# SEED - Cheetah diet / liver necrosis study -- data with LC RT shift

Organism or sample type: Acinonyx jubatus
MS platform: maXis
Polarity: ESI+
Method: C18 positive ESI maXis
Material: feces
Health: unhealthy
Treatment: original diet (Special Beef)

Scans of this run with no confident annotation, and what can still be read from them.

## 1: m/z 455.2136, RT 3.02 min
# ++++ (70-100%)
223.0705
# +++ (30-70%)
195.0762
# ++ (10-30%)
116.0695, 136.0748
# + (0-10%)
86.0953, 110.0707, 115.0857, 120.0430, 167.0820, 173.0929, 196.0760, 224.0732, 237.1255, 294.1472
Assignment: Ion formula probably C20H31N4O8+. This spectrum alone may not be enough to confirm it.
Structure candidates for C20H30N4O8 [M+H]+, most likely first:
CC(C)C(NC(=O)C1CCCN1C(=O)C(CCC(=O)O)NC(=O)C1CCC(=O)N1)C(=O)O (in silico), p=16%
other, p=84%
Annotated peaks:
86.0953: C5H12N+
110.0707: C5H8N3+
116.0695: C5H10NO2+
136.0748: C8H10NO+
167.0820: C8H11N2O2+
195.0762: C9H11N2O3+
196.0760: C13H10NO+
223.0705: C10H11N2O4+
237.1255: C17H17O+
294.1472: C19H20NO2+

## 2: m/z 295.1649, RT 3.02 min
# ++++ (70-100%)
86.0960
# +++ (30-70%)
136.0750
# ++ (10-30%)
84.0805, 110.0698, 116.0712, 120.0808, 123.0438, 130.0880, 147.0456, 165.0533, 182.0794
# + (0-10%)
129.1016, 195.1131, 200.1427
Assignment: Likely H-Leu-Tyr-OH, CC(C)CC(N)C(=O)NC(Cc1ccc(O)cc1)C(=O)O or a close isomer (C15H22N2O4, [M+H]+). Likely class: Carboxylic acids and derivatives.
Structure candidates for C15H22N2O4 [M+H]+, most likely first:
H-Leu-Tyr-OH, CC(C)CC(N)C(=O)NC(Cc1ccc(O)cc1)C(=O)O, p=40%
Ile-Tyr, CCC(C)C(N)C(=O)NC(Cc1ccc(O)cc1)C(=O)O, p=32%
2-(6-aminohexanoylamino)-3-(4-hydroxyphenyl)propanoic acid, NCCCCCC(=O)NC(Cc1ccc(O)cc1)C(=O)O, p=4%
other, p=24%
Annotated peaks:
84.0805: C5H10N+
86.0960: C5H12N+
116.0712: C5H10NO2+
120.0808: C8H10N+
123.0438: C7H7O2+
129.1016: C6H13N2O+
136.0750: C8H10NO+
165.0533: C9H9O3+
182.0794: C9H12NO3+
195.1131: C10H15N2O2+
200.1427: C14H18N+

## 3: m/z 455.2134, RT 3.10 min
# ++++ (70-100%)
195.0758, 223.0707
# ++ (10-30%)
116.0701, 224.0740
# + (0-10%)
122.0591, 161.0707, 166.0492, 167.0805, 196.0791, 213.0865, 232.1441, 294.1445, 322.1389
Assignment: Ion formula probably C20H31N4O8+. This spectrum alone may not be enough to confirm it.
Annotated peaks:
116.0701: C5H10NO2+
195.0758: C9H11N2O3+
223.0707: C10H11N2O4+
294.1445: C14H20N3O4+
322.1389: C15H20N3O5+

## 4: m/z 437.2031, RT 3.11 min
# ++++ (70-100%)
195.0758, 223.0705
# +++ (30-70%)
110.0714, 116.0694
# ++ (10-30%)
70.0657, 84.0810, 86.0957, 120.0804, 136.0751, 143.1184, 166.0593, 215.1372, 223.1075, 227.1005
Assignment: Ion C20H29N4O7+, likely [M+H]+ of C20H28N4O7; structure open. This scan alone may not settle the call.
Annotated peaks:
70.0657: C4H8N+
84.0810: C5H10N+
86.0957: C5H12N+
110.0714: C5H8N3+
116.0694: C5H10NO2+
120.0804: C8H10N+
136.0751: C8H10NO+
143.1184: C7H15N2O+
166.0593: C7H8N3O2+
195.0758: C9H11N2O3+
215.1372: C10H19N2O3+
223.0705: C10H11N2O4+
223.1075: C11H15N2O3+
227.1005: C10H15N2O4+

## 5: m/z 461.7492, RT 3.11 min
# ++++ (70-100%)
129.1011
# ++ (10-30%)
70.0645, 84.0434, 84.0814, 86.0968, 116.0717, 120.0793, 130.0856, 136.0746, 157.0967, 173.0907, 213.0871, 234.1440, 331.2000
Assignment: Small ions: 86.0968 C5H12N+, 84.0814 C5H10N+, 70.0645 C4H8N+. Commonly read as 86.0968 (leucine or isoleucine immonium), 84.0814 (lysine or pipecolate immonium), 70.0645 (proline immonium), though other structures fit. No confident formula. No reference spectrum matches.

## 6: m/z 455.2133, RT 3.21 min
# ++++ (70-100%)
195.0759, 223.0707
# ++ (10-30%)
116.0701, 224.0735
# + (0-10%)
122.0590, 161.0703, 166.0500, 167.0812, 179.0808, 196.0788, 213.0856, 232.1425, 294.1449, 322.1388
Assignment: Ion formula probably C20H31N4O8+. This spectrum alone may not be enough to confirm it.
Annotated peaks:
116.0701: C5H10NO2+
195.0759: C9H11N2O3+
223.0707: C10H11N2O4+
322.1388: C15H20N3O5+

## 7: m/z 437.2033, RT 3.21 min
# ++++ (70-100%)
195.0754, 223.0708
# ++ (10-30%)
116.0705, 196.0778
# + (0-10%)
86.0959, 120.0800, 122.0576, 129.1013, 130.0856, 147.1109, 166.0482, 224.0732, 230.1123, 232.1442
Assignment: Ion formula probably C20H29N4O7+.
Annotated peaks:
86.0959: C5H12N+
116.0705: C5H10NO2+
120.0800: C8H10N+
129.1013: C6H13N2O+
130.0856: C6H12NO2+
147.1109: C6H15N2O2+
166.0482: C8H8NO3+
195.0754: C9H11N2O3+
223.0708: C10H11N2O4+
230.1123: C9H16N3O4+
232.1442: C13H18N3O+

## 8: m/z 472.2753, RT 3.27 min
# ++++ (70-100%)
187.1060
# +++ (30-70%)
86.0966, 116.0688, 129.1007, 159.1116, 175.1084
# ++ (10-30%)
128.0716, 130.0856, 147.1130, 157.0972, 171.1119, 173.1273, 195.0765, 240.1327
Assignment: Ion C21H38N5O7+, likely [M+H]+ of C21H37N5O7; structure open. Likely class: Polypeptides. This scan alone may not settle the call.
Annotated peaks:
86.0966: C5H12N+
129.1007: C6H13N2O+
130.0856: C6H12NO2+
147.1130: C6H15N2O2+
157.0972: C7H13N2O2+
159.1116: C7H15N2O2+
171.1119: C8H15N2O2+
173.1273: C8H17N2O2+
175.1084: C10H13N3+•
187.1060: C8H15N2O3+
195.0765: C9H11N2O3+
240.1327: C11H18N3O3+
